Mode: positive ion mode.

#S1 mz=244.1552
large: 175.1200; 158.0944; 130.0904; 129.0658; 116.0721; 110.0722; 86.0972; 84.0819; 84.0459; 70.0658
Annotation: Tentative composition C12H22NO4+. Another ion of the same compound would help confirm this. Retention time: 0.5 min.

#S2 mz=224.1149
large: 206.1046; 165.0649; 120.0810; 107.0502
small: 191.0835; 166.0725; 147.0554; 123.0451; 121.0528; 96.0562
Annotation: Likely formula C9H13N5O2 ([M+H]+, ion C9H14N5O2+). Retention time: 0.8 min.
Annotated peaks: m/z 206.1046 C9H12N5O+ (H2O lost); m/z 166.0725 C6H8N5O+ (C3H6O lost); m/z 165.0649 C6H7N5O+•; m/z 96.0562 C4H6N3+ (C5H8N2O2 lost)

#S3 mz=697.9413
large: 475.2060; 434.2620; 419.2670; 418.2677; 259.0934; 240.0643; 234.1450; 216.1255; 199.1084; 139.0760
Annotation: Unassigned. Retention time: 2.1 min.

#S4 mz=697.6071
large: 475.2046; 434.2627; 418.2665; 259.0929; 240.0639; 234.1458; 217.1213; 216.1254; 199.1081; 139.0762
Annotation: No confident match or formula. Retention time: 2.2 min.

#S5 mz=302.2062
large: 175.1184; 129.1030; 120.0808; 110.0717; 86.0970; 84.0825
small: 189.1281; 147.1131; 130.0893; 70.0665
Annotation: Low-mass fragments fit 147.1131 C6H15N2O2+, 110.0717 C5H8N3+, 86.0970 C5H12N+, 84.0825 C5H10N+, 70.0665 C4H8N+. Commonly read as 110.0717 (histidine immonium), 86.0970 (leucine or isoleucine immonium), 84.0825 (lysine or pipecolate immonium), though other structures fit. Retention time: 2.5 min.

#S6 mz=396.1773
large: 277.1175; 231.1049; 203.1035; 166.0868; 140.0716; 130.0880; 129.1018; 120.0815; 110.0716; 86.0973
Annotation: Likely formula C18H25N3O7 ([M+H]+, ion C18H26N3O7+). Retention time: 2.5 min.
Structure candidates for C18H25N3O7 [M+H]+, most likely first: 30% Thr-Glu-Phe, CC(O)C(N)C(=O)NC(CCC(=O)O)C(=O)NC(Cc1ccccc1)C(=O)O; 70% not listed
Annotated peaks: m/z 231.1049 C17H13N+•; m/z 203.1035 C8H15N2O4+ (C10H11NO3 lost); m/z 166.0868 C9H12NO2+; m/z 140.0716 C7H10NO2+; m/z 130.0880 C6H12NO2+; m/z 120.0815 C8H10N+; m/z 110.0716 C5H8N3+; m/z 86.0973 C5H12N+

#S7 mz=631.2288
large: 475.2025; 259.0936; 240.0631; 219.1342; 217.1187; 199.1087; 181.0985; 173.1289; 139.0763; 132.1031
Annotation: Candidate ion formulas, none certain: C32H36N2NaO10+ (89% of fragment height). Retention time: 2.5 min.

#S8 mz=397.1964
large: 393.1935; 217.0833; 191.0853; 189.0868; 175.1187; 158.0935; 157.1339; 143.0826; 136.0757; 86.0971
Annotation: Low-mass fragments fit 86.0971 C5H12N+. Commonly read as 86.0971 (leucine or isoleucine immonium), though other structures fit. Retention time: 2.6 min.

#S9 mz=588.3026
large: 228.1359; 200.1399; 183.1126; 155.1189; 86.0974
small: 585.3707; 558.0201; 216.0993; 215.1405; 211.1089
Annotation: Low-mass fragments fit 86.0974 C5H12N+. Commonly read as 86.0974 (leucine or isoleucine immonium), though other structures fit. Retention time: 2.6 min.

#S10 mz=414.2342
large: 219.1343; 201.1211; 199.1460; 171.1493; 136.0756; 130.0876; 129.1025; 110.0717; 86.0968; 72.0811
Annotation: Low-mass fragments fit 130.0876 C6H12NO2+, 110.0717 C5H8N3+, 86.0968 C5H12N+, 72.0811 C4H10N+. Commonly read as 110.0717 (histidine immonium), 86.0968 (leucine or isoleucine immonium), though other structures fit. Retention time: 2.6 min.

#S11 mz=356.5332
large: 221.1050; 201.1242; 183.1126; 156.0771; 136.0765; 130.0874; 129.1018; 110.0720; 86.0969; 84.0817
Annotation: Low-mass fragments fit 86.0969 C5H12N+, 84.0817 C5H10N+. Commonly read as 86.0969 (leucine or isoleucine immonium), 84.0817 (lysine or pipecolate immonium), though other structures fit. Retention time: 2.7 min.

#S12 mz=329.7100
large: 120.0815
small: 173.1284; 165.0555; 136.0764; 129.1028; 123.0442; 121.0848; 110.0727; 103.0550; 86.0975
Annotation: Low-mass fragments fit 120.0815 C8H10N+, 103.0550 C8H7+, 86.0975 C5H12N+. Commonly read as 120.0815 (phenylalanine immonium), though other structures fit. Retention time: 2.7 min.

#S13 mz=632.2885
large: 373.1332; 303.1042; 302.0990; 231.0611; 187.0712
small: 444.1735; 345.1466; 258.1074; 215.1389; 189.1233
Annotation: No confident match or formula. Retention time: 2.8 min.

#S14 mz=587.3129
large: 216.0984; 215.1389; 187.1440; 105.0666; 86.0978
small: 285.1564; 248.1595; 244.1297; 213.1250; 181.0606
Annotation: Low-mass fragments fit 86.0978 C5H12N+. Commonly read as 86.0978 (leucine or isoleucine immonium), though other structures fit. Retention time: 2.8 min.

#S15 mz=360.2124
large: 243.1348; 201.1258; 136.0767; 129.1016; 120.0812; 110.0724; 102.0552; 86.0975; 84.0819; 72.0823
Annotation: Likely formula C16H29N3O6 ([M+H]+, ion C16H30N3O6+). A better scan would help confirm this. Retention time: 3.0 min.
Structure candidates for C16H29N3O6 [M+H]+, most likely first: 11% Val-Glu-Leu, CC(C)CC(NC(=O)C(CCC(=O)O)NC(=O)C(N)C(C)C)C(=O)O; 4% Val-Glu-Ile, CCC(C)C(NC(=O)C(CCC(=O)O)NC(=O)C(N)C(C)C)C(=O)O; 4% Glu-Val-Leu, CC(C)CC(NC(=O)C(NC(=O)C(N)CCC(=O)O)C(C)C)C(=O)O; 81% not listed
Annotated peaks: m/z 243.1348 C11H19N2O4+ (C5H11NO2 lost); m/z 201.1258 C9H17N2O3+ (C7H13NO3 lost); m/z 136.0767 C8H10NO+; m/z 120.0812 C8H10N+; m/z 110.0724 C5H8N3+; m/z 102.0552 C4H8NO2+; m/z 86.0975 C5H12N+; m/z 84.0819 C5H10N+; m/z 72.0823 C4H10N+

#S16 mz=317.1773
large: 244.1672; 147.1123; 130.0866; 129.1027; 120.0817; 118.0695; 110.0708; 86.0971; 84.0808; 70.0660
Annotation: Low-mass fragments fit 120.0817 C8H10N+, 86.0971 C5H12N+, 84.0808 C5H10N+, 70.0660 C4H8N+. Commonly read as 120.0817 (phenylalanine immonium), 86.0971 (leucine or isoleucine immonium), 84.0808 (lysine or pipecolate immonium), though other structures fit. Retention time: 3.0 min.

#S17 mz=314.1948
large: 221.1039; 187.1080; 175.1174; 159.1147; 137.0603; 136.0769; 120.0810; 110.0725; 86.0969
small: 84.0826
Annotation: Low-mass fragments fit 120.0810 C8H10N+, 86.0969 C5H12N+. Commonly read as 120.0810 (phenylalanine immonium), 86.0969 (leucine or isoleucine immonium), though other structures fit. Retention time: 3.1 min.

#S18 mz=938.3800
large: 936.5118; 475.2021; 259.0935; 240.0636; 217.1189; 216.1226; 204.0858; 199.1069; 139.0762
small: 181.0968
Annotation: Unassigned. Retention time: 3.1 min.

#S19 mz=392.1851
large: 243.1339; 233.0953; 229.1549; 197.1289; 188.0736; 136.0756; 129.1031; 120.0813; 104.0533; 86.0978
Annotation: Likely formula C16H29N3O6S ([M+H]+, ion C16H30N3O6S+). Retention time: 3.1 min.
Annotated peaks: m/z 229.1549 C11H21N2O3+ (C5H9NO3S lost); m/z 197.1289 C10H17N2O2+ (C6H13NO4S lost); m/z 129.1031 C6H13N2O+; m/z 120.0813 C8H10N+; m/z 104.0533 C4H10NS+; m/z 86.0978 C5H12N+

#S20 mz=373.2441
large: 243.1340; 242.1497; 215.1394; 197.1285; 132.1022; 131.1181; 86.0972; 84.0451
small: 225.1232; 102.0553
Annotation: Likely formula C17H32N4O5 ([M+H]+, ion C17H33N4O5+). Retention time: 3.2 min.
Annotated peaks: m/z 215.1394 C10H19N2O3+ (C7H14N2O2 lost); m/z 132.1022 C6H14NO2+; m/z 131.1181 C6H15N2O+; m/z 102.0553 C4H8NO2+; m/z 86.0972 C5H12N+; m/z 84.0451 C4H6NO+

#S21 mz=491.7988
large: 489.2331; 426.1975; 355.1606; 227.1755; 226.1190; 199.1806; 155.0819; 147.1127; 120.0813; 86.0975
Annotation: Low-mass fragments fit 120.0813 C8H10N+, 86.0975 C5H12N+. Commonly read as 120.0813 (phenylalanine immonium), 86.0975 (leucine or isoleucine immonium), though other structures fit. Retention time: 3.3 min.

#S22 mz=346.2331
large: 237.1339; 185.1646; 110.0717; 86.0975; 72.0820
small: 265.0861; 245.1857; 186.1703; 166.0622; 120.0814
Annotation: Tentative composition C16H32N3O5+. A better scan would help confirm this. Retention time: 3.3 min.
Annotated peaks: m/z 166.0622 C7H8N3O2+ (C9H24O3 lost); m/z 120.0814 C8H10N+; m/z 110.0717 C5H8N3+; m/z 86.0975 C5H12N+; m/z 72.0820 C4H10N+

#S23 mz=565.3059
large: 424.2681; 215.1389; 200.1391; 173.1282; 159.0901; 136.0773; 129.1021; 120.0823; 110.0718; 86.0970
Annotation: Low-mass fragments fit 136.0773 C8H10NO+, 120.0823 C8H10N+, 86.0970 C5H12N+. Commonly read as 136.0773 (tyrosine immonium), 120.0823 (phenylalanine immonium), 86.0970 (leucine or isoleucine immonium), though other structures fit. Retention time: 3.3 min.

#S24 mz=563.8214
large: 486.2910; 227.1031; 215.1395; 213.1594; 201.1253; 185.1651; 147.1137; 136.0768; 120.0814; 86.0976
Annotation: Low-mass fragments fit 147.1137 C6H15N2O2+, 120.0814 C8H10N+, 86.0976 C5H12N+. Commonly read as 120.0814 (phenylalanine immonium), 86.0976 (leucine or isoleucine immonium), though other structures fit. Retention time: 3.4 min.

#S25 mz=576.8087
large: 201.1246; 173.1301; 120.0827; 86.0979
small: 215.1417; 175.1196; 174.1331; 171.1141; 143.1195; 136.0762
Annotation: Low-mass fragments fit 143.1195 C7H15N2O+, 120.0827 C8H10N+, 86.0979 C5H12N+. Commonly read as 120.0827 (phenylalanine immonium), 86.0979 (leucine or isoleucine immonium), though other structures fit. Retention time: 3.8 min.

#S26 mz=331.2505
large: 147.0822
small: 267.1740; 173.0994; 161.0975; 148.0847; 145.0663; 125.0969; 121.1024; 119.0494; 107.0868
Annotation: Low-mass fragments fit 121.1024 C9H13+, 107.0868 C8H11+. Candidate ion formulas, none certain: C18H35O5+ (65% of fragment height); C19H31N4O+ (70% of fragment height). Retention time: 4.1 min.

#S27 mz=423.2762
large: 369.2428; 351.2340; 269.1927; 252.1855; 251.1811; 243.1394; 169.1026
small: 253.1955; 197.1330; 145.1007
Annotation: Likely formula C24H38O6 ([M+H]+, ion C24H39O6+). Retention time: 4.3 min.

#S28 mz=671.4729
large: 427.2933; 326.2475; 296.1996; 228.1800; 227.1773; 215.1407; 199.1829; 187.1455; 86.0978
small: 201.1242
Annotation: Tentative composition C33H63N6O8+. Retention time: 4.4 min.
Structure candidates for C33H62N6O8 [M+H]+, most likely first: 34% CC(C)CC(NC(=O)C(CC(C)C)NC(=O)C(CC(C)C)NC(=O)C(CC(C)C)NC(=O)C(CC(C)C)NC(=O)C(N)CO)C(=O)O; 66% not listed
Annotated peaks: m/z 326.2475 C17H32N3O3+; m/z 296.1996 C15H26N3O3+; m/z 227.1773 C12H23N2O2+; m/z 215.1407 C10H19N2O3+; m/z 201.1242 C9H17N2O3+; m/z 199.1829 C11H23N2O+; m/z 187.1455 C9H19N2O2+; m/z 86.0978 C5H12N+

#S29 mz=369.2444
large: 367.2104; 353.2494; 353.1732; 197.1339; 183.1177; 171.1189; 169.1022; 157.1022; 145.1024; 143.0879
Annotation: Ion formula C24H33O3+; adduct and structure open. Retention time: 4.4 min.
Annotated peaks: m/z 197.1339 C15H17+ (C9H16O3 lost); m/z 183.1177 C14H15+ (C10H18O3 lost); m/z 171.1189 C13H15+ (C11H18O3 lost); m/z 169.1022 C13H13+; m/z 157.1022 C12H13+; m/z 145.1024 C11H13+

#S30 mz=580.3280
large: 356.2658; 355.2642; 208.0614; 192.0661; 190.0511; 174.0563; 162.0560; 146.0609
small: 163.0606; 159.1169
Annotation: No confident match or formula. Retention time: 5.9 min.

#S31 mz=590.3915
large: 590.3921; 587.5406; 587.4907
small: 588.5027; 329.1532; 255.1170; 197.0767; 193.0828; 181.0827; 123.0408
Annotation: Unassigned. Retention time: 9.9 min.

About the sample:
Sample origin: Mus musculus
Mass spectrometer: maXis
Preparation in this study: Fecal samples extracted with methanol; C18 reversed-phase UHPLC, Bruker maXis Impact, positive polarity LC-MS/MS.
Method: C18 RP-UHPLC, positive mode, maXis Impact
Material: feces
Extract: methanol
Study: SEED Mouse Fecal
